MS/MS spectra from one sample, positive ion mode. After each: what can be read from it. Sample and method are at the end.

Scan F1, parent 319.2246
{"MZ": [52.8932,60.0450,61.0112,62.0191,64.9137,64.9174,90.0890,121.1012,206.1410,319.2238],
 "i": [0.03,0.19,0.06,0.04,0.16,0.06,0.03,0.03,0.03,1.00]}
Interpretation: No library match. No formula scored well. Small ions: 60.0450 C2H6NO+. RT 4.5 min.

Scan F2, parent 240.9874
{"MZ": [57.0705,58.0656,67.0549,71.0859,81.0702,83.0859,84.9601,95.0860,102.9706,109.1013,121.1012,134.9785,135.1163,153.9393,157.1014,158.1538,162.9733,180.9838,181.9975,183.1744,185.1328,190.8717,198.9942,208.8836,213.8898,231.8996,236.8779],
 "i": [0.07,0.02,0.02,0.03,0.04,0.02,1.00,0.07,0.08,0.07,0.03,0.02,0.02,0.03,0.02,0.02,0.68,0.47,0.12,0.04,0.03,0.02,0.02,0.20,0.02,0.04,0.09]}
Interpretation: Likely inorganic or metal-containing ion. RT 4.5 min.

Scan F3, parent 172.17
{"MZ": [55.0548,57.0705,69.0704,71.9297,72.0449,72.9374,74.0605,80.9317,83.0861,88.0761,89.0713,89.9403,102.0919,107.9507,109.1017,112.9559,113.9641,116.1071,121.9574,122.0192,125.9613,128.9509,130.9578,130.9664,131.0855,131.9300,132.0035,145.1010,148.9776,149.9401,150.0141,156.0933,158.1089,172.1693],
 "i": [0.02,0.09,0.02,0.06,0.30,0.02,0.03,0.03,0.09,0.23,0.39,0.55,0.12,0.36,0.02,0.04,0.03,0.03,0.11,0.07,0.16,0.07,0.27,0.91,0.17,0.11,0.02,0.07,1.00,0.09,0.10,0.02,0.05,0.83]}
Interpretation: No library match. No formula scored well. Small ions: 102.0919 C5H12NO+, 88.0761 C4H10NO+, 83.0861 C6H11+, 72.0449 C3H6NO+. RT 4.4 min.

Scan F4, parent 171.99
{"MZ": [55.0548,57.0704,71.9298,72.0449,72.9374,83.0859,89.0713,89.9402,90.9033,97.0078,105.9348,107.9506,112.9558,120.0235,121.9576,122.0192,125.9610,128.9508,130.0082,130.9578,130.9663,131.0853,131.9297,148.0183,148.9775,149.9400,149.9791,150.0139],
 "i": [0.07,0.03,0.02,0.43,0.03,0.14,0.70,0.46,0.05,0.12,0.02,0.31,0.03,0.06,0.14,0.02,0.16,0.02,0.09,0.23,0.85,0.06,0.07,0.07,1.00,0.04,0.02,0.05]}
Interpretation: Likely inorganic or metal-containing ion. RT 4.4 min.

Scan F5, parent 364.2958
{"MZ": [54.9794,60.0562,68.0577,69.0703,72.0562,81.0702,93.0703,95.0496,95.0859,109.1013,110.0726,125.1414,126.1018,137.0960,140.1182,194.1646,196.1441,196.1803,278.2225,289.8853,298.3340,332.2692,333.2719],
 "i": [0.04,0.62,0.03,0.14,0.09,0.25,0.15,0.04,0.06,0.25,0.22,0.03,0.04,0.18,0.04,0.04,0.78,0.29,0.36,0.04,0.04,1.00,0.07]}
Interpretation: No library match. No formula scored well. Small ions: 137.0960 C9H13O+, 109.1013 C8H13+, 95.0859 C7H11+, 93.0703 C7H9+, 81.0702 C6H9+, 72.0562 C2H6N3+, 69.0703 C5H9+. RT 4.4 min.

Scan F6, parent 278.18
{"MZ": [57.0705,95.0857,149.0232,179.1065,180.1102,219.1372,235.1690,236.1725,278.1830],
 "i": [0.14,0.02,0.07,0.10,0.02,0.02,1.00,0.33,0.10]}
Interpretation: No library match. No formula scored well. Small ions: 57.0705 C4H9+. RT 4.4 min.

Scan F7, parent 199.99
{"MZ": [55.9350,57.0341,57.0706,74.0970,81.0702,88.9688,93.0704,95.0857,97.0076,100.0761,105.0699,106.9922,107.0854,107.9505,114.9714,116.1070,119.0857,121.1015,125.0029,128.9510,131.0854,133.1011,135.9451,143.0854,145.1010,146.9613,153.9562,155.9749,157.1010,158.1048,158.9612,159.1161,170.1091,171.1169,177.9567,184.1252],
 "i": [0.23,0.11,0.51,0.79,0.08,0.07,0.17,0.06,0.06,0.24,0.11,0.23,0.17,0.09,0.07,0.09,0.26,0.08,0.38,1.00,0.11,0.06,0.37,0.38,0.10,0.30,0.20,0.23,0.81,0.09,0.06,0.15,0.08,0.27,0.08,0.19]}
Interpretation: Reads as iron adduct ion (FeC4H13O3Cl+). This scan alone may not settle the call. RT 4.4 min.

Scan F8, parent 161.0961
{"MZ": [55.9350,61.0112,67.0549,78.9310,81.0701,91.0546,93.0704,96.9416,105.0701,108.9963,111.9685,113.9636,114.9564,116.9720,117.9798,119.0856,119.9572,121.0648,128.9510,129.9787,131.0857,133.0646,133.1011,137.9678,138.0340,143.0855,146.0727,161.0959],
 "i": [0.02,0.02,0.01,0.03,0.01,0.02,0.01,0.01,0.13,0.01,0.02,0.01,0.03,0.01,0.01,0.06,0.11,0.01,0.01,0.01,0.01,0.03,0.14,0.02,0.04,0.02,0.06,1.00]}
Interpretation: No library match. No formula scored well. Small ions: 143.0855 C11H11+, 133.1011 C10H13+, 133.0646 C9H9O+, 121.0648 C8H9O+, 119.0856 C9H11+, 105.0701 C8H9+, 91.0546 C7H7+, 81.0701 C6H9+. RT 4.4 min.

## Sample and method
Organism: Euphorbiaceae
Instrument: Q-Exactive Plus
Preparation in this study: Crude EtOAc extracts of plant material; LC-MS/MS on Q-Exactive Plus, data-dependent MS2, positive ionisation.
Material: plant crude extract
Extract: ethyl acetate
Method: Q-Exactive Plus, ddMS2, positive mode
Setting: New Caledonia
Data set: New Caledonian Euphorbiaceae part2
Accession: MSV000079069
